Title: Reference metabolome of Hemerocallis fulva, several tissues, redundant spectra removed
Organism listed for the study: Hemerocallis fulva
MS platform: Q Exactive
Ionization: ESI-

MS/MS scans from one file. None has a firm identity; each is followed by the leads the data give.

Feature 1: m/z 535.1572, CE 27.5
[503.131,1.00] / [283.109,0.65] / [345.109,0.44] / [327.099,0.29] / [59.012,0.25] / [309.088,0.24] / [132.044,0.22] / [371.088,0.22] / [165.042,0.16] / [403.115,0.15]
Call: Precursor loses CH4O to 503.131, C5H8O4 to 403.115. By mass alone: 165.042 C6H5N4O2-. Formula: undetermined. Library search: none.

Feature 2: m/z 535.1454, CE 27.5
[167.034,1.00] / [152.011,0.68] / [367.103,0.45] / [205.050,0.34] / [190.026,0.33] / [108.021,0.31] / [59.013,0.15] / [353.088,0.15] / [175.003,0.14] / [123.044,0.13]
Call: By mass alone: 108.021 C4H2N3O-. Formula: undetermined. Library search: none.

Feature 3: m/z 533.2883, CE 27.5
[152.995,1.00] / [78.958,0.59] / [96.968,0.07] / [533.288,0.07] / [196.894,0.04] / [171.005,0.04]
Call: Likely formula C26H47O9P ([M-H]-, ion C26H46O9P-).

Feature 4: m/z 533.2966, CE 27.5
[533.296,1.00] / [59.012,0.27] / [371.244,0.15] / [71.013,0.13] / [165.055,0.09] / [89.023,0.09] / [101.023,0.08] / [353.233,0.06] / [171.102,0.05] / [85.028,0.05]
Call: Precursor loses C6H10O5 to 371.244, C6H12O6 to 353.233. Formula: undetermined. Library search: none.

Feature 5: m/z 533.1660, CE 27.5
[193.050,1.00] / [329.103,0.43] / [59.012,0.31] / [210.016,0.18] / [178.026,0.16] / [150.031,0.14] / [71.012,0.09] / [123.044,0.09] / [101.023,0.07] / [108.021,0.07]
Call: By mass alone: 150.031 C6H4N3O2-, 108.021 C4H2N3O-. Formula: undetermined. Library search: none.

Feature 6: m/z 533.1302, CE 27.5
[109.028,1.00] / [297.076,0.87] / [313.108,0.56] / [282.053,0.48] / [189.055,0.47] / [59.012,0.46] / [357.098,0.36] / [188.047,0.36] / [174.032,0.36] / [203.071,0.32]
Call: Precursor loses C6H8O6 to 357.098. Best ion formula, uncertain: C25H25O13-.

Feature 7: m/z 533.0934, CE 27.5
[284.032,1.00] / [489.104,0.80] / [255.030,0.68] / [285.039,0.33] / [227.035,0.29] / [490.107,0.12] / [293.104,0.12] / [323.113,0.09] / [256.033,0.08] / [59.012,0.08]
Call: Precursor loses CO2 to 489.104. [M-H]- of C24H22O14; a weak lead is UNII-Y21Y84KXUM, O=C(O)CC(=O)OCC1OC(Oc2c(-c3ccc(O)cc3)oc3cc(O)cc(O)c3c2=O)C(O)C(O)C1O or something close to it. Class: Flavonoids.
Structure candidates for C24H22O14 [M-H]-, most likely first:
UNII-Y21Y84KXUM, O=C(O)CC(=O)OCC1OC(Oc2c(-c3ccc(O)cc3)oc3cc(O)cc(O)c3c2=O)C(O)C(O)C1O 0.35
O=C(O)CC(=O)OC1C(CO)OC(Oc2c(-c3ccc(O)cc3)oc3cc(O)cc(O)c3c2=O)C(O)C1O 0.08
O=C(O)CC(=O)OC1C(O)C(CO)OC(Oc2c(-c3ccc(O)cc3)oc3cc(O)cc(O)c3c2=O)C1O 0.07
something else 0.50

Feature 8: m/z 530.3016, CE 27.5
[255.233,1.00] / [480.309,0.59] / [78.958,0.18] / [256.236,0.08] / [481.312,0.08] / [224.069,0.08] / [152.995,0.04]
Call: Probably LPC 16:0, C24H50NO7P, as [M+Cl]-.

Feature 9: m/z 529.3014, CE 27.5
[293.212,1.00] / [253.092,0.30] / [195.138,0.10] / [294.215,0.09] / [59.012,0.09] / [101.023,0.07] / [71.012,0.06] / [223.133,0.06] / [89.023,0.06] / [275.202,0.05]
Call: Tentatively the lipid MGMG 18:3;O (C27H46O10, [M-H]-).

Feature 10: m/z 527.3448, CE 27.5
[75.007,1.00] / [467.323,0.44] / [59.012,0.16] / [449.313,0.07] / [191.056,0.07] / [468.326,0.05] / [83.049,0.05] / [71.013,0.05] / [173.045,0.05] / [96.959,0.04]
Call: Precursor loses C2H4O2 to 467.323. Candidate ion formulas, none certain: C26H47N4O7- 0.14. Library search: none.

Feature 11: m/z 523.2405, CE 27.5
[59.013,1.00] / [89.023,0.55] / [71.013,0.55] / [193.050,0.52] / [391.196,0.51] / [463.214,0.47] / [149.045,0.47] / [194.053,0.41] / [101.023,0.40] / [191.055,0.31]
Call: Best ion formula, uncertain: C23H39O13-.

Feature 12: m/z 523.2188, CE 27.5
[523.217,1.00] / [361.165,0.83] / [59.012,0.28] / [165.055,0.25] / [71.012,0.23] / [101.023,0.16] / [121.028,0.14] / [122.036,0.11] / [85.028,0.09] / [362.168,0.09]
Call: Precursor loses C6H10O5 to 361.165. By mass alone: 122.036 C5H4N3O-. Formula: undetermined. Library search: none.

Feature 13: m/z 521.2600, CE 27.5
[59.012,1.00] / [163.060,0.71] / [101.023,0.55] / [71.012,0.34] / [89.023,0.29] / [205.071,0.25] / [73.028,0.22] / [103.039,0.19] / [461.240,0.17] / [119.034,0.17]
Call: Precursor loses C2H4O2 to 461.240. Best ion formula, uncertain: C24H41O12-. This spectrum alone may not be enough to confirm it.

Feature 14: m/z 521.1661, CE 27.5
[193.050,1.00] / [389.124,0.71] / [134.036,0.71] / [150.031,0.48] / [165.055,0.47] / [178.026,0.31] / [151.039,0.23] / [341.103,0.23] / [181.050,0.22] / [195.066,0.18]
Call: Precursor loses C5H8O4 to 389.124, C6H12O6 to 341.103. By mass alone: 150.031 C6H4N3O2-. Formula: undetermined. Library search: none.

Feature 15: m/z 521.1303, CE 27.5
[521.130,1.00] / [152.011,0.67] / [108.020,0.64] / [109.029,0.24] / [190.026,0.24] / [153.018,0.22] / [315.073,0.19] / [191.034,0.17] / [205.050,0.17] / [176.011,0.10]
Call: By mass alone: 108.020 C4H2N3O-. Candidate ion formulas, none certain: C17H25N6O11S- 0.21. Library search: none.
